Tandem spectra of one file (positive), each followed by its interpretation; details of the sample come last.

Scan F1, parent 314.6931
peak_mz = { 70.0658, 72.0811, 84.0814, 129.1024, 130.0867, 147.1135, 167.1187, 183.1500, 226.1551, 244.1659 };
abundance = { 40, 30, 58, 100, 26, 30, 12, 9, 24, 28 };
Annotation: Fragments with one fitting formula: 84.0814 C5H10N+, 72.0811 C4H10N+, 70.0658 C4H8N+. Often a marker: 84.0814 (lysine or pipecolate immonium), 70.0658 (proline immonium); isomers are possible. No confident formula. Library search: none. RT 164 s.

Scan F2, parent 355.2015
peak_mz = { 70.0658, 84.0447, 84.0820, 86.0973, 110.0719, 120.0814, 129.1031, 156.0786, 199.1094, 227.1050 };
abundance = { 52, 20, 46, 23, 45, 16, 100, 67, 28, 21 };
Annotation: Fragments with one fitting formula: 129.1031 C6H13N2O+, 86.0973 C5H12N+, 84.0820 C5H10N+, 84.0447 C4H6NO+, 70.0658 C4H8N+. Often a marker: 86.0973 (leucine or isoleucine immonium), 84.0820 (lysine or pipecolate immonium), 84.0447 (glutamate or glutamine fragment); isomers are possible. Candidate ion formulas, none certain: C21H27N2O3+ (86% of fragment height). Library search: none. RT 175 s.

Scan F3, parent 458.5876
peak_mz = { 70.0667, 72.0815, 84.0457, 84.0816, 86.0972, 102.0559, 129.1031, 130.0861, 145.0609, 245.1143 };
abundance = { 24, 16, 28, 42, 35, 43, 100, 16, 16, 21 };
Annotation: Fragments with one fitting formula: 129.1031 C6H13N2O+, 102.0559 C4H8NO2+, 86.0972 C5H12N+, 84.0816 C5H10N+, 84.0457 C4H6NO+. Often a marker: 86.0972 (leucine or isoleucine immonium), 84.0816 (lysine or pipecolate immonium), 84.0457 (glutamate or glutamine fragment); isomers are possible. No confident formula. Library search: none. RT 169 s.

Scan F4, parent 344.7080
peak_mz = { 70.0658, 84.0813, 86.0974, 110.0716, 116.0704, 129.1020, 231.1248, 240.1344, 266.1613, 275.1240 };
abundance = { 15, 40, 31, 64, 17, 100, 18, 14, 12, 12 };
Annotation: Fragments with one fitting formula: 116.0704 C5H10NO2+, 86.0974 C5H12N+, 84.0813 C5H10N+, 70.0658 C4H8N+. Often a marker: 86.0974 (leucine or isoleucine immonium), 84.0813 (lysine or pipecolate immonium); isomers are possible. No confident formula. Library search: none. RT 163 s.

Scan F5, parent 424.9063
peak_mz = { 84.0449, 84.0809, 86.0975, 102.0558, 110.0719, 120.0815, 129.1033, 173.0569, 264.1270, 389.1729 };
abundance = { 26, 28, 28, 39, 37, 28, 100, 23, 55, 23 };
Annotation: Fragments with one fitting formula: 129.1033 C6H13N2O+, 102.0558 C4H8NO2+, 86.0975 C5H12N+, 84.0809 C5H10N+, 84.0449 C4H6NO+. Often a marker: 86.0975 (leucine or isoleucine immonium), 84.0809 (lysine or pipecolate immonium), 84.0449 (glutamate or glutamine fragment); isomers are possible. No confident formula. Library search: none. RT 174 s.

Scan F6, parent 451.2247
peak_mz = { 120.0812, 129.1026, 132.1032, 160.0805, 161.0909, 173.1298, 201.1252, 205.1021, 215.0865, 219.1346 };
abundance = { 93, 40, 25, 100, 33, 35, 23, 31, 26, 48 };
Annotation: Ion formula probably C20H31N6O6+. This ion alone may not settle the call. RT 169 s.

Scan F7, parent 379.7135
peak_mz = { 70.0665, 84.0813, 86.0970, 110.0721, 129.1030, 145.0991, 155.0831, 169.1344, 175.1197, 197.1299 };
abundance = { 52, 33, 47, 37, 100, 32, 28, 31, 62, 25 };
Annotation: Fragments with one fitting formula: 169.1344 C9H17N2O+, 129.1030 C6H13N2O+, 86.0970 C5H12N+, 84.0813 C5H10N+, 70.0665 C4H8N+. Often a marker: 86.0970 (leucine or isoleucine immonium), 84.0813 (lysine or pipecolate immonium), 70.0665 (proline immonium); isomers are possible. No confident formula. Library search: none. RT 167 s.

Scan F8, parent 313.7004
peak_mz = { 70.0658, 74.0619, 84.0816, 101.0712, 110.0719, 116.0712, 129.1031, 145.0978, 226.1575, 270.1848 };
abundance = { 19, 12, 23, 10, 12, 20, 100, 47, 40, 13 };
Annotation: Fragments with one fitting formula: 101.0712 C4H9N2O+, 84.0816 C5H10N+, 70.0658 C4H8N+. Often a marker: 84.0816 (lysine or pipecolate immonium), 70.0658 (proline immonium); isomers are possible. No confident formula. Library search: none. RT 174 s.

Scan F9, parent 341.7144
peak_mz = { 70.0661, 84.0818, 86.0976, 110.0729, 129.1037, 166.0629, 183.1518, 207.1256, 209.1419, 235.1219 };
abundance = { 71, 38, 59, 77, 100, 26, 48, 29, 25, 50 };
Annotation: Fragments with one fitting formula: 86.0976 C5H12N+, 84.0818 C5H10N+, 70.0661 C4H8N+. Often a marker: 86.0976 (leucine or isoleucine immonium), 84.0818 (lysine or pipecolate immonium), 70.0661 (proline immonium); isomers are possible. No confident formula. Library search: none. RT 177 s.

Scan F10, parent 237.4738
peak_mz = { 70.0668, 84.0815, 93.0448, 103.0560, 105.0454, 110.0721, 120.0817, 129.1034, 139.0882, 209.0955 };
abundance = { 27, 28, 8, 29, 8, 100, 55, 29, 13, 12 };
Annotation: No confident formula. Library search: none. RT 175 s.

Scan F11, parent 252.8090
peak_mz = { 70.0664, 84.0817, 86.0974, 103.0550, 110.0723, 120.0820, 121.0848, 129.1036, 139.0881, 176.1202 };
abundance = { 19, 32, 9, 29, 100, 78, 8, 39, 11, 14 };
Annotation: No confident formula. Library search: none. RT 176 s.

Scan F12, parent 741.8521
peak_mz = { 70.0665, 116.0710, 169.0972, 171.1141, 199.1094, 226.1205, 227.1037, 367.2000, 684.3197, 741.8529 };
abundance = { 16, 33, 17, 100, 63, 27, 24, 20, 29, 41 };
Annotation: Fragments with one fitting formula: 116.0710 C5H10NO2+, 70.0665 C4H8N+. Often a marker: 70.0665 (proline immonium); isomers are possible. No confident formula. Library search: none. RT 173 s.

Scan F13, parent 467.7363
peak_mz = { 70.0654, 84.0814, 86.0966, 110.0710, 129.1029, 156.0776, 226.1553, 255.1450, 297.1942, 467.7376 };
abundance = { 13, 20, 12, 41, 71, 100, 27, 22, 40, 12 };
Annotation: Fragments with one fitting formula: 86.0966 C5H12N+, 84.0814 C5H10N+, 70.0654 C4H8N+. Often a marker: 84.0814 (lysine or pipecolate immonium); isomers are possible. No confident formula. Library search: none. RT 166 s.

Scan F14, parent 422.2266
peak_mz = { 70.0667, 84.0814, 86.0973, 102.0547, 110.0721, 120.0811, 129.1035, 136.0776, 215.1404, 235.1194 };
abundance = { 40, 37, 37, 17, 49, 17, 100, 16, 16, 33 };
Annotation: Fragments with one fitting formula: 102.0547 C4H8NO2+, 86.0973 C5H12N+, 84.0814 C5H10N+. Often a marker: 86.0973 (leucine or isoleucine immonium), 84.0814 (lysine or pipecolate immonium); isomers are possible. No confident formula. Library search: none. RT 172 s.

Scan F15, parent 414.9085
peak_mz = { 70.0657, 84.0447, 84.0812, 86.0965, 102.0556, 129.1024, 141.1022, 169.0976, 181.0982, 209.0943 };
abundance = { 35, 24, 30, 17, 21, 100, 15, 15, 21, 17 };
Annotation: Fragments with one fitting formula: 102.0556 C4H8NO2+, 86.0965 C5H12N+, 84.0812 C5H10N+, 84.0447 C4H6NO+, 70.0657 C4H8N+. Often a marker: 86.0965 (leucine or isoleucine immonium), 84.0812 (lysine or pipecolate immonium), 84.0447 (glutamate or glutamine fragment); isomers are possible. No confident formula. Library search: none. RT 166 s.

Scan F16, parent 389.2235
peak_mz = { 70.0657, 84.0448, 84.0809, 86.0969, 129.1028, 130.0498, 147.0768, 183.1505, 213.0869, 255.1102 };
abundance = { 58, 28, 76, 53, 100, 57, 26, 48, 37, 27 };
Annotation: Fragments with one fitting formula: 86.0969 C5H12N+, 84.0809 C5H10N+, 84.0448 C4H6NO+, 70.0657 C4H8N+. Often a marker: 86.0969 (leucine or isoleucine immonium), 84.0809 (lysine or pipecolate immonium), 84.0448 (glutamate or glutamine fragment); isomers are possible. No confident formula. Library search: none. RT 164 s.

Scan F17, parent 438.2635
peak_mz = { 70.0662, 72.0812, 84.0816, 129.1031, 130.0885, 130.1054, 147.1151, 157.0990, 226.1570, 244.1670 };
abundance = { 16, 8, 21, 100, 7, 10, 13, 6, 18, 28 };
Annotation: Fragments with one fitting formula: 129.1031 C6H13N2O+, 84.0816 C5H10N+, 72.0812 C4H10N+, 70.0662 C4H8N+. Often a marker: 84.0816 (lysine or pipecolate immonium), 70.0662 (proline immonium); isomers are possible. No confident formula. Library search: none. RT 170 s.

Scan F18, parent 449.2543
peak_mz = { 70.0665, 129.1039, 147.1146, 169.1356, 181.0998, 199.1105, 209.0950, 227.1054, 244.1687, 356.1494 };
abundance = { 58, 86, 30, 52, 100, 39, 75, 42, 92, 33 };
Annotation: Fragments with one fitting formula: 70.0665 C4H8N+. Often a marker: 70.0665 (proline immonium); isomers are possible. No confident formula. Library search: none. RT 179 s.

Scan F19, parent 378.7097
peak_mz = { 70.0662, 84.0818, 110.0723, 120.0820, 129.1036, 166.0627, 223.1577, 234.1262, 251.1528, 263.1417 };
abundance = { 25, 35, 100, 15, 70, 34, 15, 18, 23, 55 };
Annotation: Fragments with one fitting formula: 84.0818 C5H10N+, 70.0662 C4H8N+. Often a marker: 84.0818 (lysine or pipecolate immonium), 70.0662 (proline immonium); isomers are possible. No confident formula. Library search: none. RT 175 s.

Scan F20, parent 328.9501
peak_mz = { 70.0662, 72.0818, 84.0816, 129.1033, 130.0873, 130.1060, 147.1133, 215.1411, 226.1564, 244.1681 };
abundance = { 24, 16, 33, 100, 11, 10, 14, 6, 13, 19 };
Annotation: Fragments with one fitting formula: 84.0816 C5H10N+, 72.0818 C4H10N+, 70.0662 C4H8N+. Often a marker: 84.0816 (lysine or pipecolate immonium), 70.0662 (proline immonium); isomers are possible. No confident formula. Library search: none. RT 171 s.

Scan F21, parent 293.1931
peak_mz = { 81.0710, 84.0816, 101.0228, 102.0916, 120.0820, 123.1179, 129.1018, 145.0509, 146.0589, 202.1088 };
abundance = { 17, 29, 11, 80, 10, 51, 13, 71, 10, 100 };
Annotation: Fragments with one fitting formula: 123.1179 C9H15+, 84.0816 C5H10N+, 81.0710 C6H9+. Often a marker: 84.0816 (lysine or pipecolate immonium); isomers are possible. No confident formula. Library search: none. RT 170 s.

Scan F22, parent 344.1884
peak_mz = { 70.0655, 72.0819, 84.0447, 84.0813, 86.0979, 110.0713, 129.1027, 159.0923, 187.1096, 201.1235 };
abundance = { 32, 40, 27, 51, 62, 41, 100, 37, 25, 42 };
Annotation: Fragments with one fitting formula: 84.0813 C5H10N+, 84.0447 C4H6NO+, 72.0819 C4H10N+, 70.0655 C4H8N+. Often a marker: 84.0813 (lysine or pipecolate immonium), 84.0447 (glutamate or glutamine fragment), 70.0655 (proline immonium); isomers are possible. No confident formula. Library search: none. RT 171 s.

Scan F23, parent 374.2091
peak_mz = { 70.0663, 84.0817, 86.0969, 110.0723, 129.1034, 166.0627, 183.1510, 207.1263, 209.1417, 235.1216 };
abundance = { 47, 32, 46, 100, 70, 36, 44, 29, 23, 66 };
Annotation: Fragments with one fitting formula: 86.0969 C5H12N+, 84.0817 C5H10N+, 70.0663 C4H8N+. Often a marker: 86.0969 (leucine or isoleucine immonium), 84.0817 (lysine or pipecolate immonium), 70.0663 (proline immonium); isomers are possible. No confident formula. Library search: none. RT 176 s.

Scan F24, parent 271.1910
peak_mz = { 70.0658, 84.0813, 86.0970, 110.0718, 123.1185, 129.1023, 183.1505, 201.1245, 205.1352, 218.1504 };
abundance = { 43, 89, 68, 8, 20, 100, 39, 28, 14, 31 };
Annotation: Fragments with one fitting formula: 86.0970 C5H12N+, 84.0813 C5H10N+, 70.0658 C4H8N+. Often a marker: 86.0970 (leucine or isoleucine immonium), 84.0813 (lysine or pipecolate immonium), 70.0658 (proline immonium); isomers are possible. No confident formula. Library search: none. RT 167 s.

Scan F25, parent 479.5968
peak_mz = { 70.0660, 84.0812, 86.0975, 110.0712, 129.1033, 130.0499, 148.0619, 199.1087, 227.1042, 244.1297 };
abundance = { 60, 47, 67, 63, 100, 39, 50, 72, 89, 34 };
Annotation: Fragments with one fitting formula: 129.1033 C6H13N2O+, 86.0975 C5H12N+, 84.0812 C5H10N+, 70.0660 C4H8N+. Often a marker: 86.0975 (leucine or isoleucine immonium), 84.0812 (lysine or pipecolate immonium), 70.0660 (proline immonium); isomers are possible. No confident formula. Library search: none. RT 171 s.

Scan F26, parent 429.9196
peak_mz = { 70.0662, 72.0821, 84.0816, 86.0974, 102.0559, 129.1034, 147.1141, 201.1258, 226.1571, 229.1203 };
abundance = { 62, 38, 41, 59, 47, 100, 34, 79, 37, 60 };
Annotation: Fragments with one fitting formula: 102.0559 C4H8NO2+, 86.0974 C5H12N+, 84.0816 C5H10N+, 72.0821 C4H10N+, 70.0662 C4H8N+. Often a marker: 86.0974 (leucine or isoleucine immonium), 84.0816 (lysine or pipecolate immonium), 70.0662 (proline immonium); isomers are possible. No confident formula. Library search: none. RT 173 s.

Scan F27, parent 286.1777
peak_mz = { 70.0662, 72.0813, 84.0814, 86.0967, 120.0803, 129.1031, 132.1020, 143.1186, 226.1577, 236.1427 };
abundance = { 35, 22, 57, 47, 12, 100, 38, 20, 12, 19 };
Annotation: Precursor loses C2H4O2 to 226.1577. Fragments with one fitting formula: 129.1031 C6H13N2O+, 86.0967 C5H12N+, 84.0814 C5H10N+, 72.0813 C4H10N+, 70.0662 C4H8N+. Often a marker: 86.0967 (leucine or isoleucine immonium), 84.0814 (lysine or pipecolate immonium), 70.0662 (proline immonium); isomers are possible. No confident formula. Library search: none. RT 169 s.

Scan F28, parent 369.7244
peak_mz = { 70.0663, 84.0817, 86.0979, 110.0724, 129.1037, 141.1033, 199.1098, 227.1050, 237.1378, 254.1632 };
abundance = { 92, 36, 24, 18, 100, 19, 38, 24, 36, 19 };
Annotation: Fragments with one fitting formula: 84.0817 C5H10N+, 70.0663 C4H8N+. Often a marker: 84.0817 (lysine or pipecolate immonium), 70.0663 (proline immonium); isomers are possible. No confident formula. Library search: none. RT 176 s.

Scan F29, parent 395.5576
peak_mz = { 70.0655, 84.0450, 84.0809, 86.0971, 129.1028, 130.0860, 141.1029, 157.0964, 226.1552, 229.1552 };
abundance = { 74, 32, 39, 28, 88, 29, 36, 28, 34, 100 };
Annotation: Fragments with one fitting formula: 86.0971 C5H12N+, 84.0809 C5H10N+, 84.0450 C4H6NO+, 70.0655 C4H8N+. Often a marker: 86.0971 (leucine or isoleucine immonium), 84.0809 (lysine or pipecolate immonium), 84.0450 (glutamate or glutamine fragment); isomers are possible. No confident formula. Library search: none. RT 165 s.

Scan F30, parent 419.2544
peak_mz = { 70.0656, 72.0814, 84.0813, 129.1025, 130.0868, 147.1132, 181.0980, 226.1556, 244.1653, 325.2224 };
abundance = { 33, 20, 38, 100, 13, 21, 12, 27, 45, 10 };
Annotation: Fragments with one fitting formula: 84.0813 C5H10N+, 72.0814 C4H10N+, 70.0656 C4H8N+. Often a marker: 84.0813 (lysine or pipecolate immonium), 70.0656 (proline immonium); isomers are possible. No confident formula. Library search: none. RT 164 s.

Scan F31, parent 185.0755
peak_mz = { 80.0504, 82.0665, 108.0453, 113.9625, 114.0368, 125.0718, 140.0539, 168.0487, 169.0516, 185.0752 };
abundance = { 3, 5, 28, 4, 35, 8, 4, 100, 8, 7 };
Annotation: Precursor loses NH3 to 168.0487. Fragments with one fitting formula: 125.0718 C6H9N2O+, 82.0665 C5H8N+. No confident formula. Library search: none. RT 168 s.

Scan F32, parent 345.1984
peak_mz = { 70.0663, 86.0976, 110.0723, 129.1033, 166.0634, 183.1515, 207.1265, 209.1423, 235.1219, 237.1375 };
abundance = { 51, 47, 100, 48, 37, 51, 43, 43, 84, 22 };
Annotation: Fragments with one fitting formula: 129.1033 C6H13N2O+, 86.0976 C5H12N+, 70.0663 C4H8N+. Often a marker: 86.0976 (leucine or isoleucine immonium), 70.0663 (proline immonium); isomers are possible. No confident formula. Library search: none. RT 177 s.

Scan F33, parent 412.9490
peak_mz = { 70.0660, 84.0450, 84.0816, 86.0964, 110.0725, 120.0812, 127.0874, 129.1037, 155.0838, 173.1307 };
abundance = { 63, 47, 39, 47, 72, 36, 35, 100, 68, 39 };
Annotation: Fragments with one fitting formula: 127.0874 C6H11N2O+, 86.0964 C5H12N+, 84.0816 C5H10N+, 84.0450 C4H6NO+, 70.0660 C4H8N+. Often a marker: 86.0964 (leucine or isoleucine immonium), 84.0816 (lysine or pipecolate immonium), 84.0450 (glutamate or glutamine fragment); isomers are possible. No confident formula. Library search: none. RT 174 s.

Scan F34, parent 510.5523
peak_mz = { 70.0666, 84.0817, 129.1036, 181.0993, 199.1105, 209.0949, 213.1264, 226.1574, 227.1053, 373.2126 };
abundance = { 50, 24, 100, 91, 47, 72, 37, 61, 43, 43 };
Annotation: Fragments with one fitting formula: 84.0817 C5H10N+. Often a marker: 84.0817 (lysine or pipecolate immonium); isomers are possible. No confident formula. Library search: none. RT 178 s.

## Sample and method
Source given for the study: food metagenome
MS platform: maXis
Preparation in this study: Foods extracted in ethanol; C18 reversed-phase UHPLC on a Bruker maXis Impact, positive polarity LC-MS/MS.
Extract: ethanol
Material: food
Dose: 1x dilution
Method: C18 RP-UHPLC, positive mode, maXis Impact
Study: FOOD Project - Plate 1
